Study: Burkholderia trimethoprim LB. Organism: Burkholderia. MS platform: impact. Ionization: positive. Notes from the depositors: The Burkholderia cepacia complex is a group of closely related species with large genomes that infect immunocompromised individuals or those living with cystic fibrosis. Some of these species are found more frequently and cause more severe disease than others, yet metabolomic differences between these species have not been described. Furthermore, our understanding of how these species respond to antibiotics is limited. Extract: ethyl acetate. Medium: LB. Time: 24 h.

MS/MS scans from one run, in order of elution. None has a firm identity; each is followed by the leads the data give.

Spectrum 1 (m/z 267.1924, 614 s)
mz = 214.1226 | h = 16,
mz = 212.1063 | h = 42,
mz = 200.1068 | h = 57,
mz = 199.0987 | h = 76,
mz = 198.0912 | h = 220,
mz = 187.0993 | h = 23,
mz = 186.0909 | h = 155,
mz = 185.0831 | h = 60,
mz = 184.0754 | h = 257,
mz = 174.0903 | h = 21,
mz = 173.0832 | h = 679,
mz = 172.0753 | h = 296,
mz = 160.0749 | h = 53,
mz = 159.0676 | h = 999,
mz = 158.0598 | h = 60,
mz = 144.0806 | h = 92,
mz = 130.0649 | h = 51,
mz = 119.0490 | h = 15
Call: Formula: undetermined. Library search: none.

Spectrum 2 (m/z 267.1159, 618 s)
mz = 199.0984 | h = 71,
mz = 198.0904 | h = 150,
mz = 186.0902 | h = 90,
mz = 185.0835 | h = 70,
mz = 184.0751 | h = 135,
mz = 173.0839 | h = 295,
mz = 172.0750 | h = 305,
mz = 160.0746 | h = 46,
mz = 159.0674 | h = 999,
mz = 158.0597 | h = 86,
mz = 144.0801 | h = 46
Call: Tentative formulas, best first: C13H19N2O2S+, score 0.83. If right, neutral C13H18N2O2S, [M+H]+. Assuming C13H19N2O2S+: main product ions: 198.0904 C13H12NO+, 186.0902 C12H12NO+, 184.0751 C12H10NO+, 172.0750 C11H10NO+, 160.0746 C10H10NO+, 158.0597 C10H8NO+, 144.0801 C10H10N+. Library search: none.

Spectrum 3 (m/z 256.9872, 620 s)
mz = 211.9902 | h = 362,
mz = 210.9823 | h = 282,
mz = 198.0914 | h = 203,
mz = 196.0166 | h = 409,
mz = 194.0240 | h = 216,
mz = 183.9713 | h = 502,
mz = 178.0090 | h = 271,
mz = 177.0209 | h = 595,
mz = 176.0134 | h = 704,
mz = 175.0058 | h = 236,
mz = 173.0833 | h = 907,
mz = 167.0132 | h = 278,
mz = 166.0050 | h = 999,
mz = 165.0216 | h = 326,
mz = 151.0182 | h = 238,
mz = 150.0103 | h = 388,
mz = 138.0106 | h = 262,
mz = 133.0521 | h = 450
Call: Likely formula C10H6Cl2N2O2 ([M+H]+, ion C10H7Cl2N2O2+).
Peaks: 133.0521 C8H7NO+•; 138.0106 C7H5ClN+; 150.0103 C8H5ClN+; 151.0182 C8H6ClN+•; 165.0216 C8H6ClN2+ (C2HClO2 lost); 166.0050 C8H5ClNO+ (C2H2ClNO lost); 167.0132 C8H6ClNO+•; 175.0058 C9H4ClN2+ (CH3ClO2 lost); 176.0134 C9H5ClN2+•; 177.0209 C9H6ClN2+ (CHClO2 lost); 183.9713 C8H4Cl2N+ (C2H3NO2 lost); 194.0240 C9H7ClN2O+•; 196.0166 C9H7ClNO2+ (CClN lost); 210.9823 C9H5Cl2N2+ (CH2O2 lost); 211.9902 C9H6Cl2N2+•

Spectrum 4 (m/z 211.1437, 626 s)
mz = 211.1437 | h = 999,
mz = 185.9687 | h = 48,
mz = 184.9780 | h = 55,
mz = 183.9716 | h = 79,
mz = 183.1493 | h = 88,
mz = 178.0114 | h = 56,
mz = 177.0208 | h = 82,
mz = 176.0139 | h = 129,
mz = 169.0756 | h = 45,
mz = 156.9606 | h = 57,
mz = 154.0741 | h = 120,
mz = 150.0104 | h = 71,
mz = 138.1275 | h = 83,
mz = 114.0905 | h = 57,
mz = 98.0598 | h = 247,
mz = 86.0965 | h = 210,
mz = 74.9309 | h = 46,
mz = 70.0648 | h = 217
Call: Likely Cyclo(proline-leucine), CC(C)CC1NC(=O)C2CCCN2C1=O or a close isomer (C11H18N2O2, [M+H]+). Class: Carboxylic acids and derivatives.
Peaks: 70.0648 C4H8N+; 86.0965 C5H12N+; 98.0598 C5H8NO+; 114.0905 C6H12NO+ (C5H7NO lost); 138.1275 C9H16N+ (C2H3NO2 lost); 154.0741 C7H10N2O2+•; 183.1493 C10H19N2O+ (CO lost); 211.1437 precursor
Structure candidates for C11H18N2O2 [M+H]+, most likely first: Cyclo(proline-leucine), CC(C)CC1NC(=O)C2CCCN2C1=O: 0.34; something else: 0.66

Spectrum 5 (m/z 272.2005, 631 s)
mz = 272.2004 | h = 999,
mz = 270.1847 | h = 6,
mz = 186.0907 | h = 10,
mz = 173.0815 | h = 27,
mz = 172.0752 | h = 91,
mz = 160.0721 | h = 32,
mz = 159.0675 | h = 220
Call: [M+H]+ of C18H25NO; best candidate, uncertain: 2-Nonylquinolin-4(1h)-One, CCCCCCCCCc1cc(=O)c2ccccc2[nH]1. Class: Quinolines and derivatives.
Peaks: 159.0675 C10H9NO+•; 172.0752 C11H10NO+; 186.0907 C12H12NO+ (C6H14 lost); 272.2004 precursor
Structure candidates for C18H25NO [M+H]+, most likely first: 2-Nonylquinolin-4(1h)-One, CCCCCCCCCc1cc(=O)c2ccccc2[nH]1: 0.57; 3-methyl-2-octyl-1H-quinolin-4-one, CCCCCCCCc1[nH]c2ccccc2c(=O)c1C: 0.04; something else: 0.39

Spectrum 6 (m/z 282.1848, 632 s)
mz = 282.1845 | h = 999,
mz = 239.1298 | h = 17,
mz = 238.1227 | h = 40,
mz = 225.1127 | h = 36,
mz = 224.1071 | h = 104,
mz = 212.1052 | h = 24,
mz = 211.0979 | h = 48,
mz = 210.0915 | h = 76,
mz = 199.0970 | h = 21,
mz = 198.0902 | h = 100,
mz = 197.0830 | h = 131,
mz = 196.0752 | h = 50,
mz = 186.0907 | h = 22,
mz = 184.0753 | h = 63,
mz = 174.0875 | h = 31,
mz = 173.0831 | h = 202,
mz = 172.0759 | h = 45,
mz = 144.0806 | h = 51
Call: Tentative formulas, best first: C19H24NO+, score 0.91. If right, neutral C19H23NO, [M+H]+. Assuming C19H24NO+: main product ions: 238.1227 C16H16NO+, 224.1071 C15H14NO+, 210.0915 C14H12NO+, 198.0902 C13H12NO+, 196.0752 C13H10NO+, 186.0907 C12H12NO+, 184.0753 C12H10NO+, 172.0759 C11H10NO+, 144.0806 C10H10N+. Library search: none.

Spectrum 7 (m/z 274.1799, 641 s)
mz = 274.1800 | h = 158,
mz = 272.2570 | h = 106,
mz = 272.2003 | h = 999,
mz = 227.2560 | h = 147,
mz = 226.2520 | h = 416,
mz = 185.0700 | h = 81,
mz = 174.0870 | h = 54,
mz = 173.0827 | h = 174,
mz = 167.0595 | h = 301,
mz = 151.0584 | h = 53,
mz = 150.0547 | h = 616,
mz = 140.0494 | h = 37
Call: Best ion formula, uncertain: C17H24NO2+. Some main peaks are unassigned, so the spectrum may be mixed.

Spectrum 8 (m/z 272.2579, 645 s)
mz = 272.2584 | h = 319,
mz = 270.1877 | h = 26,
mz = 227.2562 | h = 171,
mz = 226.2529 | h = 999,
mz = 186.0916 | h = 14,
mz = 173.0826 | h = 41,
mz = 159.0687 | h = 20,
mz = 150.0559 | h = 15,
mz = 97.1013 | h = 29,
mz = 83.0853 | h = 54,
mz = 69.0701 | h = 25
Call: [M+H]+ of C16H33NO2; a weak lead is 2-aminohexadecanoic acid, CCCCCCCCCCCCCCC(N)C(=O)O or something close to it. Class: Carboxylic acids and derivatives.
Peaks: 83.0853 C6H11+; 226.2529 C15H32N+ (CH2O2 lost); 272.2584 precursor
Structure candidates for C16H33NO2 [M+H]+, most likely first: 2-aminohexadecanoic acid, CCCCCCCCCCCCCCC(N)C(=O)O: 0.53; something else: 0.47
